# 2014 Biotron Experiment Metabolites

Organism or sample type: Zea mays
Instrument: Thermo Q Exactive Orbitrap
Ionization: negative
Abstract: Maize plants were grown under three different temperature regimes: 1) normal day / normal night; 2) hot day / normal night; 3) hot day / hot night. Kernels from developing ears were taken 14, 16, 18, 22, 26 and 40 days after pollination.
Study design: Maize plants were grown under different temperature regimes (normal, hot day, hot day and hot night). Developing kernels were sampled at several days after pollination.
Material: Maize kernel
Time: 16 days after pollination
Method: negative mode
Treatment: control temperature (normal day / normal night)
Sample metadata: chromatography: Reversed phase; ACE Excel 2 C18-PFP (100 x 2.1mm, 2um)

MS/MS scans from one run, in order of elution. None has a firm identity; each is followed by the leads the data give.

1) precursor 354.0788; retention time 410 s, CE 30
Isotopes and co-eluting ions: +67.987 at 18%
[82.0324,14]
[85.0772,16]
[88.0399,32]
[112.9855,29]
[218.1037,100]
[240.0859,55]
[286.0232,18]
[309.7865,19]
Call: Small ions: 88.0399 C3H6NO2-, 85.0772 C4H9N2-.

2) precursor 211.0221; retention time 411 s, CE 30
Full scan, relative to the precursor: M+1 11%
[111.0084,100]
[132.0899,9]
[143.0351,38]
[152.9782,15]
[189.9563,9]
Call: Small ions: 143.0351 C6H7O4-, 111.0084 C5H3O3-.

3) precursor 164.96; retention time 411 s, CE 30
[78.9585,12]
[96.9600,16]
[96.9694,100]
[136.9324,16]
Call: Reads as inorganic or metal-containing ion.

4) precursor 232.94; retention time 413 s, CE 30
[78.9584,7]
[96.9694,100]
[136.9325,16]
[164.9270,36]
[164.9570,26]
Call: Reads as inorganic or metal-containing ion.

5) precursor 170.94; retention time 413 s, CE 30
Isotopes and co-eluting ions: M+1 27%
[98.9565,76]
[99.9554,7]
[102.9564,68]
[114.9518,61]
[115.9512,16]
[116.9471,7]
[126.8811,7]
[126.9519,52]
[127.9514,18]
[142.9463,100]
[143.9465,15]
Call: Reads as inorganic or metal-containing ion.

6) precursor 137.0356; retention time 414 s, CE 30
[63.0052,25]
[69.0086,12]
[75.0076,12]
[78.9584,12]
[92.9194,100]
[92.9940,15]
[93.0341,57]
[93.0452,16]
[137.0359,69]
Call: Small ions: 93.0452 C5H5N2-, 93.0341 C6H5O-. Often a marker: 93.0341 (phenolate); isomers are possible. The spectrum may be mixed.

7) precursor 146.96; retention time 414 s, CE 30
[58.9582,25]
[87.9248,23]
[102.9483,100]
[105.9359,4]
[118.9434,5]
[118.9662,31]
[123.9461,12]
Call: Reads as inorganic or metal-containing ion. The spectrum may be mixed.

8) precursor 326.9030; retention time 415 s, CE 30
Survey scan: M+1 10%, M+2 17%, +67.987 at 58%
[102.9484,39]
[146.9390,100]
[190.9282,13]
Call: Reads as inorganic or metal-containing ion.

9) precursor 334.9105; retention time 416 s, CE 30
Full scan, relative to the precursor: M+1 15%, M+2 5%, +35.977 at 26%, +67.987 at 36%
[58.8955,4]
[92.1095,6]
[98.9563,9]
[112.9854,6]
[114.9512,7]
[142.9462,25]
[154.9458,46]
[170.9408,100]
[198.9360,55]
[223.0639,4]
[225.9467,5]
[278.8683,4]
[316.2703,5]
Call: Reads as inorganic or metal-containing ion.

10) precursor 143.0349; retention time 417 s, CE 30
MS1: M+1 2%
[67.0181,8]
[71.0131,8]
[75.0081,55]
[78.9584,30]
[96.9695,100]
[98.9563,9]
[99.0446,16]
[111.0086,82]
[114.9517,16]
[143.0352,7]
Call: Small ions: 111.0086 C5H3O3-, 99.0446 C5H7O2-.

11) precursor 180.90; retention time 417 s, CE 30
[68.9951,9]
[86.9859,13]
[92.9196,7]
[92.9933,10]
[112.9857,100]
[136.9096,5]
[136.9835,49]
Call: Reads as inorganic or metal-containing ion. The spectrum may be mixed.

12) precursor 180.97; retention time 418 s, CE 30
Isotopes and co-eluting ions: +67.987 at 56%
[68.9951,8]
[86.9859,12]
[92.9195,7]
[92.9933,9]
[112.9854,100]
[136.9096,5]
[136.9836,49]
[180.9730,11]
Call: Reads as inorganic or metal-containing ion.

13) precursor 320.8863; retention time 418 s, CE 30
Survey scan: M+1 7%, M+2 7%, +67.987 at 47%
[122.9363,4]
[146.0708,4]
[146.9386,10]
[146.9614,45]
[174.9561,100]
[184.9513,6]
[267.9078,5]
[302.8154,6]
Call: Reads as inorganic or metal-containing ion.

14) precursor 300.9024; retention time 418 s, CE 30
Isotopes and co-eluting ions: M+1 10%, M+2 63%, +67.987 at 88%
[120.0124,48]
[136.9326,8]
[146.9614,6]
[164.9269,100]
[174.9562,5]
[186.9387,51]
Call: Reads as inorganic or metal-containing ion.

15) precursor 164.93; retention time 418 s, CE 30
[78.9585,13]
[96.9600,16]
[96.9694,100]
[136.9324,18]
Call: Reads as inorganic or metal-containing ion.
